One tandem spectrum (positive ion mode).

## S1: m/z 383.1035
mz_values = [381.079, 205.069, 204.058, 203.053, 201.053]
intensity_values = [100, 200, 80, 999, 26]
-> Candidate ion formulas, none certain: C15H19N4O6S+, score 0.16. Retention time: 15 s.

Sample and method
Source given for the study: food metagenome
Instrument: maXis
Study design: Untargeted LC-MS/MS foodomics survey of many different foods (plants, meats, fish, teas, nuts) extracted with ethanol. Each sample is a different food item, so the design is a catalogue of food types rather than an intervention.
Food type: Applesauce_stewed_apples_unsweetened
Material: apple sauce, organic
Setting: food
Extract: ethanol
Method: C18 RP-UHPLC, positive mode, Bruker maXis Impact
Title: GFOP - Food subset - Ion Identity Networking
Tags: GFOP, Food, FoodOmics, untargeted metabolomics
